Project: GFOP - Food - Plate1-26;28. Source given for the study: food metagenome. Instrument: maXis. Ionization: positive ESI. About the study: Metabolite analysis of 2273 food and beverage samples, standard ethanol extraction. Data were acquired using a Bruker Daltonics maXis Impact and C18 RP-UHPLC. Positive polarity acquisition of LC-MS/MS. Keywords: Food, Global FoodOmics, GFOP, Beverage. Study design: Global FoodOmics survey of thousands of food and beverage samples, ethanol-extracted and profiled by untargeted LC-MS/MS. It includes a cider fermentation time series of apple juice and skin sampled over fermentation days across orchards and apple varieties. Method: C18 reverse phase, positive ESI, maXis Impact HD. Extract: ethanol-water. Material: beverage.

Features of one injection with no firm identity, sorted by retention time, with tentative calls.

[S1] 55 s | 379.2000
72.0818 (4) (C4H10N+)
120.0816 (100)
121.0838 (6)
133.0614 (16) (C4H9N2O3+)
136.0767 (4) (C8H10NO+)
188.0724 (3)
198.1160 (4)
216.1228 (3)
217.0975 (3)
219.1493 (15) (C13H19N2O+)
243.1726 (3)
247.1431 (2)
263.1010 (8)
280.1303 (8) (C13H18N3O4+ (C5H9NO lost))
295.1651 (6) (C15H23N2O4+ (C3H4N2O lost))
Interpretation: [M+H]+ of C18H26N4O5; a weak lead is Val-Phe-Asn, CC(C)C(N)C(=O)NC(Cc1ccccc1)C(=O)NC(CC(N)=O)C(=O)O or something close to it. Class: Polypeptides.
Structure candidates for C18H26N4O5 [M+H]+, most likely first: Val-Phe-Asn, CC(C)C(N)C(=O)NC(Cc1ccccc1)C(=O)NC(CC(N)=O)C(=O)O 0.61; something else 0.39

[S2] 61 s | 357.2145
70.0667 (22)
72.0826 (5)
86.0977 (8) (C5H12N+)
100.0745 (5)
102.0558 (7) (C4H8NO2+)
116.0711 (34) (C5H10NO2+)
120.0808 (9)
127.0409 (11)
140.0475 (8)
141.1039 (5) (C7H13N2O+)
142.1236 (5) (C8H16NO+)
144.0683 (12) (C9H8N2+•)
155.0707 (5) (C8H11O3+)
161.0926 (66) (C6H13N2O3+)
169.0995 (13)
169.1340 (100) (C9H17N2O+)
170.1332 (8)
197.1306 (16) (C10H17N2O2+)
199.0593 (5)
215.1419 (7)
243.1378 (9)
260.1653 (5)
Interpretation: Ion C16H29N4O5+, likely [M+H]+ of C16H28N4O5; structure open.
Structure candidates for C16H28N4O5 [M+H]+, most likely first: CC(C)C(NC(=O)C1CCCN1)C(=O)NC(CCCC(N)=O)C(=O)O (in silico) 0.13; something else 0.87

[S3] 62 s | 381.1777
60.0474 (14)
84.0453 (20) (C4H6NO+)
105.0670 (100) (C3H9N2O2+)
120.0817 (86)
121.0850 (10)
126.0556 (23) (C6H8NO2+)
136.0752 (17) (C6H8N4+•)
140.0465 (14) (C5H6N3O2+)
154.0504 (11) (C7H8NO3+)
164.0349 (27) (C8H6NO3+)
166.0876 (72) (C9H12NO2+)
171.0805 (10) (C12H11O+)
173.1297 (16) (C8H17N2O2+)
181.0629 (45)
188.1045 (9) (C7H14N3O3+)
199.0694 (12)
216.0999 (26) (C8H14N3O4+)
231.1146 (29) (C13H15N2O2+)
271.1099 (9) (C15H15N2O3+)
276.1344 (32) (C14H18N3O3+)
277.1205 (25) (C14H17N2O4+)
317.1134 (22) (C16H17N2O5+ (CH8N2O lost))
Interpretation: [M+H]+ of C17H24N4O6; a weak lead is Ser-Gln-Phe, NC(=O)CCC(NC(=O)C(N)CO)C(=O)NC(Cc1ccccc1)C(=O)O or something close to it. Class: Polypeptides.
Structure candidates for C17H24N4O6 [M+H]+, most likely first: Ser-Gln-Phe, NC(=O)CCC(NC(=O)C(N)CO)C(=O)NC(Cc1ccccc1)C(=O)O 0.66; something else 0.34

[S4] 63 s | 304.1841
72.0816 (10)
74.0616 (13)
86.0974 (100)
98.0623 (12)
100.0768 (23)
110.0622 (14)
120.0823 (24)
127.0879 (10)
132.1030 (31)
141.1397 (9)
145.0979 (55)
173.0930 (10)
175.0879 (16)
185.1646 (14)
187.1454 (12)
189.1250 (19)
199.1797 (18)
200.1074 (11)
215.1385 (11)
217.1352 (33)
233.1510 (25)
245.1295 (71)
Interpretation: Fragments with one fitting formula: 141.1397 C8H17N2+, 132.1030 C6H14NO2+, 100.0768 C5H10NO+, 86.0974 C5H12N+, 72.0816 C4H10N+. No confident formula. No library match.

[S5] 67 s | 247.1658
72.0823 (6)
74.0614 (5) (C3H8NO+)
91.0561 (3)
102.0561 (16) (C4H8NO2+)
103.0550 (10) (C8H7+)
110.0728 (3)
120.0818 (100)
121.0836 (3)
130.0869 (13) (C6H12NO2+)
146.0957 (4)
148.0972 (21) (C6H14NO3+ (C5H9NO lost))
156.0746 (2)
158.0856 (3)
175.0901 (2)
198.0928 (7)
228.0990 (3)
229.1165 (2)
Interpretation: Ion formula probably C11H23N2O4+. Class: Carboxylic acids and derivatives.

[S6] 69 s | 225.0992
83.0619 (9)
84.0445 (3)
91.0556 (5) (C7H7+)
108.0538 (2)
114.0926 (2)
119.0507 (10)
120.0818 (4)
123.0435 (5)
136.0825 (36)
137.0853 (3)
147.0427 (2)
149.0600 (11)
150.0597 (4)
161.1070 (4)
164.0825 (100) (C8H10N3O+ (CH3NO2 lost))
165.0511 (4)
165.0835 (10)
181.0783 (6)
207.0885 (66) (C9H11N4O2+ (H2O lost))
208.0889 (6)
210.0750 (2)
225.1008 (12) (C9H13N4O3+ (precursor))
Interpretation: Ion formula probably C9H13N4O3+.

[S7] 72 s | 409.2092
72.0821 (29) (C4H10N+)
84.0462 (15)
101.0721 (14) (C4H9N2O+)
117.1023 (62) (C5H13N2O+)
120.0820 (8)
136.0765 (59) (C8H10NO+)
138.0905 (8)
152.0716 (18) (C8H10NO2+)
165.0547 (24) (C9H9O3+)
182.0821 (62) (C9H12NO3+)
194.0820 (42) (C10H12NO3+)
200.1404 (9) (C9H18N3O2+)
211.1084 (24) (C10H15N2O3+)
228.1342 (26) (C10H18N3O3+)
231.1706 (10) (C11H23N2O3+)
246.1236 (8) (C13H16N3O2+)
247.1090 (61) (C13H15N2O3+)
248.1027 (10) (C12H14N3O3+)
292.1294 (100) (C14H18N3O4+)
293.1146 (57) (C14H17N2O5+)
294.1176 (8)
310.1386 (11)
Interpretation: [M+H]+ of C19H28N4O6; a weak lead is Val-Gln-Tyr, CC(C)C(N)C(=O)NC(CCC(N)=O)C(=O)NC(Cc1ccc(O)cc1)C(=O)O or something close to it.
Structure candidates for C19H28N4O6 [M+H]+, most likely first: Val-Gln-Tyr, CC(C)C(N)C(=O)NC(CCC(N)=O)C(=O)NC(Cc1ccc(O)cc1)C(=O)O 0.39; something else 0.61

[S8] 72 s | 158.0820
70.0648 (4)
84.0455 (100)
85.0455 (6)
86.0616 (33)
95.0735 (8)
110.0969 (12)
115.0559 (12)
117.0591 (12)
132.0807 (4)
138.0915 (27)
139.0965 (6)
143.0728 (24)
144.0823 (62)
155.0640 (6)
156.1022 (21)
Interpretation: The ion is C7H12NO3+. Some main peaks are unassigned, so the spectrum may be mixed.
